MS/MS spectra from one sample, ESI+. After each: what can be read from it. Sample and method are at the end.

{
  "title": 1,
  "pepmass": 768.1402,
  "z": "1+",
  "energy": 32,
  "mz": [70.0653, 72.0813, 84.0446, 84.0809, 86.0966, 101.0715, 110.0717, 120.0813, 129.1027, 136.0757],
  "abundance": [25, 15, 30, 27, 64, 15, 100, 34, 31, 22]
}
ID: Fragments with one fitting formula: 136.0757 C8H10NO+, 129.1027 C6H13N2O+, 120.0813 C8H10N+, 110.0717 C5H8N3+, 101.0715 C4H9N2O+, 86.0966 C5H12N+, 84.0809 C5H10N+, 84.0446 C4H6NO+, 72.0813 C4H10N+, 70.0653 C4H8N+. No formula scored well. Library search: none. The spectrum may be mixed. It comes off at 484 s.

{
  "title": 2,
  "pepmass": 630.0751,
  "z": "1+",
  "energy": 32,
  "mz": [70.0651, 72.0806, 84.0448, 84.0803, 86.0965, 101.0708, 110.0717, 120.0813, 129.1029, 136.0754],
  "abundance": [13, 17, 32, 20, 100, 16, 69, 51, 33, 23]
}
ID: Fragments with one fitting formula: 129.1029 C6H13N2O+, 120.0813 C8H10N+, 110.0717 C5H8N3+, 101.0708 C4H9N2O+, 86.0965 C5H12N+, 84.0803 C5H10N+, 84.0448 C4H6NO+, 72.0806 C4H10N+, 70.0651 C4H8N+. No formula scored well. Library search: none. The spectrum may be mixed. It comes off at 490 s.

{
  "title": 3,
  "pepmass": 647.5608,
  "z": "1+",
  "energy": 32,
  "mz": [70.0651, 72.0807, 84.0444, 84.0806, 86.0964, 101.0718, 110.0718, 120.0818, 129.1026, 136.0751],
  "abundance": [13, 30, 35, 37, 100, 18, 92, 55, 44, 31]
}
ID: Fragments with one fitting formula: 129.1026 C6H13N2O+, 86.0964 C5H12N+, 84.0806 C5H10N+, 84.0444 C4H6NO+, 72.0807 C4H10N+, 70.0651 C4H8N+. No formula scored well. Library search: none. The spectrum may be mixed. It comes off at 493 s.

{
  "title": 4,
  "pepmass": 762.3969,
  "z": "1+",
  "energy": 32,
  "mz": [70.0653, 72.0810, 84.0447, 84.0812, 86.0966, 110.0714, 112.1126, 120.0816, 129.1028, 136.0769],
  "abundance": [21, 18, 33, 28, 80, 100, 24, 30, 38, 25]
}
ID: Fragments with one fitting formula: 129.1028 C6H13N2O+, 112.1126 C7H14N+, 110.0714 C5H8N3+, 86.0966 C5H12N+, 84.0812 C5H10N+, 84.0447 C4H6NO+, 72.0810 C4H10N+, 70.0653 C4H8N+. No formula scored well. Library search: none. The spectrum may be mixed. It comes off at 493 s.

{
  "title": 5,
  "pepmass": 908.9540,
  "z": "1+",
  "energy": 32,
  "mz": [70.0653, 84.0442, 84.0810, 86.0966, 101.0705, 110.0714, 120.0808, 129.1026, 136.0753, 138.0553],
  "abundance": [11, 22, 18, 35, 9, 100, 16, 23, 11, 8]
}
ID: Fragments with one fitting formula: 138.0553 C7H8NO2+, 129.1026 C6H13N2O+, 120.0808 C8H10N+, 110.0714 C5H8N3+, 101.0705 C4H9N2O+, 86.0966 C5H12N+, 84.0810 C5H10N+, 84.0442 C4H6NO+, 70.0653 C4H8N+. No formula scored well. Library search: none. The spectrum may be mixed. It comes off at 493 s.

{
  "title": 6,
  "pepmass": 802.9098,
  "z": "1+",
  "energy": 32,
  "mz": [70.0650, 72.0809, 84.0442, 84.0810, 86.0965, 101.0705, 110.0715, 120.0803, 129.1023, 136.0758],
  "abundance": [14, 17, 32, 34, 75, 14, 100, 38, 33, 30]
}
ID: Fragments with one fitting formula: 136.0758 C8H10NO+, 129.1023 C6H13N2O+, 120.0803 C8H10N+, 110.0715 C5H8N3+, 101.0705 C4H9N2O+, 86.0965 C5H12N+, 84.0810 C5H10N+, 84.0442 C4H6NO+, 72.0809 C4H10N+, 70.0650 C4H8N+. No formula scored well. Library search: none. It comes off at 494 s.

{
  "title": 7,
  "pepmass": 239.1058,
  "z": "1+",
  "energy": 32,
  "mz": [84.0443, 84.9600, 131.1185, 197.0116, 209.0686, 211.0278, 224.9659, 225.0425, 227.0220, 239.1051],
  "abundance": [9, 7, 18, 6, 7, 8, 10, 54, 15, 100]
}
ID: Tentative composition C8H19N2O4S+. The spectrum may be mixed. It comes off at 495 s.

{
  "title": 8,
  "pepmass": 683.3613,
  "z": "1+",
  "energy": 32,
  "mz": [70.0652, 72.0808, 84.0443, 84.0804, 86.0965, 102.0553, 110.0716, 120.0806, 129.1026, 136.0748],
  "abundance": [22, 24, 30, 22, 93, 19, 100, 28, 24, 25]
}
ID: Tentative composition C31H51N6O11+. This spectrum alone may not be enough to confirm it. Confidence 0.70. The spectrum may be mixed. It comes off at 495 s.
Annotated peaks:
129.1026 C6H13N2O+
120.0806 C8H10N+
110.0716 C5H8N3+
102.0553 C4H8NO2+
86.0965 C5H12N+
84.0804 C5H10N+
84.0443 C4H6NO+
72.0808 C4H10N+
70.0652 C4H8N+

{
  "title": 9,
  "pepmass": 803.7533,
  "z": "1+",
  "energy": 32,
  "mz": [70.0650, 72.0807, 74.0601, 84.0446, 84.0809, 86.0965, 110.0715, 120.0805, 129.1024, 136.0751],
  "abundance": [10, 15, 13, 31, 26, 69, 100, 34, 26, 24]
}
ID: Fragments with one fitting formula: 129.1024 C6H13N2O+, 120.0805 C8H10N+, 110.0715 C5H8N3+, 86.0965 C5H12N+, 84.0809 C5H10N+, 84.0446 C4H6NO+, 74.0601 C3H8NO+, 72.0807 C4H10N+, 70.0650 C4H8N+. No formula scored well. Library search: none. The spectrum may be mixed. It comes off at 495 s.

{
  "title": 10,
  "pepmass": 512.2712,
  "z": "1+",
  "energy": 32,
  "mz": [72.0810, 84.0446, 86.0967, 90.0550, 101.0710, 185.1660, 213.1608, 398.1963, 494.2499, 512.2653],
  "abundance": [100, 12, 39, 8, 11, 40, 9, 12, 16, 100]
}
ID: Fragments with one fitting formula: 101.0710 C4H9N2O+, 90.0550 C3H8NO2+, 86.0967 C5H12N+, 84.0446 C4H6NO+, 72.0810 C4H10N+. No formula scored well. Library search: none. The spectrum may be mixed. It comes off at 501 s.

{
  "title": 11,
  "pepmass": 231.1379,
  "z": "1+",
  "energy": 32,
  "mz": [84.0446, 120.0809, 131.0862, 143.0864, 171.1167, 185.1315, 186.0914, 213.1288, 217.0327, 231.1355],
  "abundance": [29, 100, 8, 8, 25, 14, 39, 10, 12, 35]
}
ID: Neutral losses: CH2O2 to 185.1315, C2H4O2 to 171.1167. Fragments with one fitting formula: 171.1167 C13H15+, 131.0862 C10H11+. No formula scored well. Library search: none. It comes off at 503 s.

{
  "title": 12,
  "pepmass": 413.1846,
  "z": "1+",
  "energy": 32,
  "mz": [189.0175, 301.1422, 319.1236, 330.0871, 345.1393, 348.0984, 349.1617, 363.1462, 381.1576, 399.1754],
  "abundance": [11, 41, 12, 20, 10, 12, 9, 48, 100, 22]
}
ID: Neutral losses: CH4O to 381.1576. No formula scored well. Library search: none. It comes off at 503 s.

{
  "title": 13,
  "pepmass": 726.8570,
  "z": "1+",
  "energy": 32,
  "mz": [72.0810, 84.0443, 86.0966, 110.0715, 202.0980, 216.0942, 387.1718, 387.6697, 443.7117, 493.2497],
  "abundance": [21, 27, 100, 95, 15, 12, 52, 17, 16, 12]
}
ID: Fragments with one fitting formula: 110.0715 C5H8N3+, 86.0966 C5H12N+, 84.0443 C4H6NO+, 72.0810 C4H10N+. No formula scored well. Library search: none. The spectrum may be mixed. It comes off at 509 s.

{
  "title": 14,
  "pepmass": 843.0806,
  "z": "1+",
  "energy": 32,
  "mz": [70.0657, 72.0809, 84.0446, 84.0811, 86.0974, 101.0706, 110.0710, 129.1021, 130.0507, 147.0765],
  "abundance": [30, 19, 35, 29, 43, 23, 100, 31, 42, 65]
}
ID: Fragments with one fitting formula: 147.0765 C5H11N2O3+, 129.1021 C6H13N2O+, 110.0710 C5H8N3+, 101.0706 C4H9N2O+, 84.0811 C5H10N+, 84.0446 C4H6NO+, 72.0809 C4H10N+, 70.0657 C4H8N+. No formula scored well. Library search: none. It comes off at 510 s.

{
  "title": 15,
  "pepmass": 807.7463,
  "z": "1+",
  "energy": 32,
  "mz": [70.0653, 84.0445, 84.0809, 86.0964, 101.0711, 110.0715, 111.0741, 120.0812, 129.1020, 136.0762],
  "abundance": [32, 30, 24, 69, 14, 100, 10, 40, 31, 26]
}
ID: Fragments with one fitting formula: 136.0762 C8H10NO+, 129.1020 C6H13N2O+, 120.0812 C8H10N+, 110.0715 C5H8N3+, 101.0711 C4H9N2O+, 86.0964 C5H12N+, 84.0809 C5H10N+, 84.0445 C4H6NO+, 70.0653 C4H8N+. No formula scored well. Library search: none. It comes off at 511 s.

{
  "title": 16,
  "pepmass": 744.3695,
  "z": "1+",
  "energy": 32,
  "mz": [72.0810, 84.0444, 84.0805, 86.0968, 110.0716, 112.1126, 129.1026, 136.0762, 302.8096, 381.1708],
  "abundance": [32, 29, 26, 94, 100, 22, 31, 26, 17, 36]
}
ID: Fragments with one fitting formula: 136.0762 C8H10NO+, 129.1026 C6H13N2O+, 112.1126 C7H14N+, 110.0716 C5H8N3+, 86.0968 C5H12N+, 84.0805 C5H10N+, 84.0444 C4H6NO+, 72.0810 C4H10N+. No formula scored well. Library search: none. It comes off at 512 s.

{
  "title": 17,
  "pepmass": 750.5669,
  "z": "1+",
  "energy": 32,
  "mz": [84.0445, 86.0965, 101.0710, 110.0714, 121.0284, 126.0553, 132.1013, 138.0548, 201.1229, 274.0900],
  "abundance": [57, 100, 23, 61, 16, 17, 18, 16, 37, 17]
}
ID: Fragments with one fitting formula: 138.0548 C7H8NO2+, 126.0553 C6H8NO2+, 110.0714 C5H8N3+, 101.0710 C4H9N2O+, 86.0965 C5H12N+, 84.0445 C4H6NO+. No formula scored well. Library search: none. The spectrum may be mixed. It comes off at 513 s.

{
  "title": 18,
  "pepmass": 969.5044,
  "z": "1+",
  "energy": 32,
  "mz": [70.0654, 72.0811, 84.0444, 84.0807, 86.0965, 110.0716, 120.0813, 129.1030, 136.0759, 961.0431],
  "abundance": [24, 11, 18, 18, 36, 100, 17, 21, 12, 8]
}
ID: Fragments with one fitting formula: 136.0759 C8H10NO+, 120.0813 C8H10N+, 110.0716 C5H8N3+, 86.0965 C5H12N+, 84.0807 C5H10N+, 84.0444 C4H6NO+, 72.0811 C4H10N+, 70.0654 C4H8N+. No formula scored well. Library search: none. The spectrum may be mixed. It comes off at 514 s.

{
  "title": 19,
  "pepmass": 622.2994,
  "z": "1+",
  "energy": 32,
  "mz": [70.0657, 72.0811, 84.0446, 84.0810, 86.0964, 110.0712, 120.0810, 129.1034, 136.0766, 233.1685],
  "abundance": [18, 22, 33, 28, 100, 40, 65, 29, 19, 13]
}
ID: Fragments with one fitting formula: 120.0810 C8H10N+, 110.0712 C5H8N3+, 86.0964 C5H12N+, 84.0810 C5H10N+, 84.0446 C4H6NO+, 72.0811 C4H10N+, 70.0657 C4H8N+. No formula scored well. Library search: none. The spectrum may be mixed. It comes off at 515 s.

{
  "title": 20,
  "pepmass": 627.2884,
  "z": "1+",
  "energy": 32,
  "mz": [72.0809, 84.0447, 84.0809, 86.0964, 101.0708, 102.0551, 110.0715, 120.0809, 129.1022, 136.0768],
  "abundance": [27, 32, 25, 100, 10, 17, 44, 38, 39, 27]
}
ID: Fragments with one fitting formula: 129.1022 C6H13N2O+, 120.0809 C8H10N+, 110.0715 C5H8N3+, 102.0551 C4H8NO2+, 101.0708 C4H9N2O+, 86.0964 C5H12N+, 84.0809 C5H10N+, 84.0447 C4H6NO+, 72.0809 C4H10N+. No formula scored well. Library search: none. The spectrum may be mixed. It comes off at 516 s.

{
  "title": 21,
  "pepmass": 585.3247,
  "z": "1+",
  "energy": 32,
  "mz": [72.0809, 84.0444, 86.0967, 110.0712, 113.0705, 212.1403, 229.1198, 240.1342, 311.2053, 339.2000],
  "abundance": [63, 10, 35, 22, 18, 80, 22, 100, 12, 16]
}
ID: Tentative composition C26H45N6O9+. Confidence 0.55. It comes off at 523 s.
Annotated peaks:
240.1342 C11H18N3O3+
229.1198 C11H13N6+
212.1403 C10H18N3O2+
113.0705 C5H9N2O+
110.0712 C5H8N3+
86.0967 C5H12N+
84.0444 C4H6NO+
72.0809 C4H10N+

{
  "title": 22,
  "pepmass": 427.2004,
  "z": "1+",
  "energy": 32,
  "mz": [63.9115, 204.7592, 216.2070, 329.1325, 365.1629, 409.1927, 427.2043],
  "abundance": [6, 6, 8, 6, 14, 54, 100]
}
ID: Tentative formulas, best first: C27H27N2O3+ (46% of fragment height). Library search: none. It comes off at 525 s.

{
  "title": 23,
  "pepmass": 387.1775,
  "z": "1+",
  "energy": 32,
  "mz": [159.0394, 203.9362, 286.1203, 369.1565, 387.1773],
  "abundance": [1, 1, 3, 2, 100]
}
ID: Tentative composition C20H28NaO6+. It comes off at 525 s.

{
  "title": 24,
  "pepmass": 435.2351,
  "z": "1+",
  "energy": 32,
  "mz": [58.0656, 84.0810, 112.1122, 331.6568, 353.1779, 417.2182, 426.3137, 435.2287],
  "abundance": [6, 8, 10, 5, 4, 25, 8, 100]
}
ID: Fragments with one fitting formula: 112.1122 C7H14N+, 84.0810 C5H10N+, 58.0656 C3H8N+. No formula scored well. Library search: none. It comes off at 528 s.

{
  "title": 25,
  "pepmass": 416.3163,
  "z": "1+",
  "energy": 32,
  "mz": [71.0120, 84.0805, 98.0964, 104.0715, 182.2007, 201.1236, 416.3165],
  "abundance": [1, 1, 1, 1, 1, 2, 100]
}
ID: Tentative composition C26H42NO3+. Confidence 0.65. It comes off at 531 s.
Annotated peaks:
416.3165 precursor
104.0715 C4H10NO2+
98.0964 C6H12N+
84.0805 C5H10N+
71.0120 C3H3O2+
Structure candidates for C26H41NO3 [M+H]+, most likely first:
CC(=O)OC1CCC2(C)C(CCC3C4CC(N5CCCCC5)C(=O)C4(C)CCC32)C1 (20%)
not listed (80%)

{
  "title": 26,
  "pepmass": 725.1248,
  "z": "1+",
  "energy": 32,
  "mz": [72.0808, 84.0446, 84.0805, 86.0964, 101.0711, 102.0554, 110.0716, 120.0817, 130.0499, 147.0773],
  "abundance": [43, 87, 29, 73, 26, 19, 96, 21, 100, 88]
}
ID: Fragments with one fitting formula: 130.0499 C5H8NO3+, 110.0716 C5H8N3+, 102.0554 C4H8NO2+, 101.0711 C4H9N2O+, 86.0964 C5H12N+, 84.0805 C5H10N+, 84.0446 C4H6NO+, 72.0808 C4H10N+. No formula scored well. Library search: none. It comes off at 531 s.

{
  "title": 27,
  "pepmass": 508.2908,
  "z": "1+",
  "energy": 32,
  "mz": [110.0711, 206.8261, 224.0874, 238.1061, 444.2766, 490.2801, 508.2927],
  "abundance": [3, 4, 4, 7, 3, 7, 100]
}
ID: Tentative composition C27H42NO8+. This scan alone may not settle the call. It comes off at 533 s.

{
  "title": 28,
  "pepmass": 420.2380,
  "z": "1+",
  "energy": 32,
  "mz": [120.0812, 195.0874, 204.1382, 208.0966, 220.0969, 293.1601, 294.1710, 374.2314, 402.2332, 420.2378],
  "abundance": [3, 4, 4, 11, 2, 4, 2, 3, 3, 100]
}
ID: C23H34NO6+; most likely C23H33NO6 as [M+H]+. No structure assigned. Confidence 0.81. It comes off at 534 s.
Annotated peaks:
420.2378 precursor
294.1710 C16H24NO4+
220.0969 C12H14NO3+
208.0966 C11H14NO3+
204.1382 C13H18NO+
195.0874 C7H15O6+
120.0812 C8H10N+

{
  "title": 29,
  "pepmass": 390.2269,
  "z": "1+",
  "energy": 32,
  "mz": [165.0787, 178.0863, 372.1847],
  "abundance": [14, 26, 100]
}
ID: Tentative composition C22H32NO5+. The spectrum may be mixed. It comes off at 538 s.

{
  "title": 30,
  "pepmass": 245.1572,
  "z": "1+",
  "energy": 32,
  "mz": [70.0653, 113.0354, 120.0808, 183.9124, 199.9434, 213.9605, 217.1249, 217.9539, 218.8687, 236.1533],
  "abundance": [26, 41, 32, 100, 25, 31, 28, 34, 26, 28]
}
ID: Neutral losses: C2H4 to 217.1249. No formula scored well. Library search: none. It comes off at 538 s.

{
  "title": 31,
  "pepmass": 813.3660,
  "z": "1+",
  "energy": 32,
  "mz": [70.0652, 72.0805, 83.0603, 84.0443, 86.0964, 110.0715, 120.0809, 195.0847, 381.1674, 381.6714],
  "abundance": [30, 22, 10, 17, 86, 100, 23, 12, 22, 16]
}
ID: Fragments with one fitting formula: 120.0809 C8H10N+, 110.0715 C5H8N3+, 86.0964 C5H12N+, 84.0443 C4H6NO+, 83.0603 C4H7N2+, 72.0805 C4H10N+, 70.0652 C4H8N+. No formula scored well. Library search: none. It comes off at 538 s.

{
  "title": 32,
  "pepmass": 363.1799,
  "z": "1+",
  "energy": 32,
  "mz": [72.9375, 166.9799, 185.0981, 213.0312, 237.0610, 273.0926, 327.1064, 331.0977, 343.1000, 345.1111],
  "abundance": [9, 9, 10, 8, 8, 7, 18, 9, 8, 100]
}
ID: No formula scored well. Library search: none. The spectrum may be mixed. It comes off at 544 s.

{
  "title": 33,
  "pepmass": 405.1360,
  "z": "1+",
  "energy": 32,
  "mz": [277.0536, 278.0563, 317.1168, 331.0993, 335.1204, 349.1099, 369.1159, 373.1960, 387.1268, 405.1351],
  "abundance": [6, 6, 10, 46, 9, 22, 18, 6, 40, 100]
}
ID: Neutral losses: H2O to 387.1268, 2 H2O to 369.1159. No formula scored well. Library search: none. It comes off at 560 s.

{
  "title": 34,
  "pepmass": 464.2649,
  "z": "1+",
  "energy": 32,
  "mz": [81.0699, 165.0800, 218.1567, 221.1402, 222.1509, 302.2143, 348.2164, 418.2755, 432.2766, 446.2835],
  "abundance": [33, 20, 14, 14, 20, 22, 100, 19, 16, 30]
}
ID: Fragments with one fitting formula: 81.0699 C6H9+. No formula scored well. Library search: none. The spectrum may be mixed. It comes off at 565 s.

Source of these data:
Species: Homo sapiens
Acquired on: Thermo Q Exactive HF-X Orbitrap
Study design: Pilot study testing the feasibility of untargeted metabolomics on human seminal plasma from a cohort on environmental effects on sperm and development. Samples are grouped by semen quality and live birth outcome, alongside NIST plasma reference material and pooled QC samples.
Birth outcome: Not-live birth
Material: seminal plasma
Clinical group: normal semen quality
Run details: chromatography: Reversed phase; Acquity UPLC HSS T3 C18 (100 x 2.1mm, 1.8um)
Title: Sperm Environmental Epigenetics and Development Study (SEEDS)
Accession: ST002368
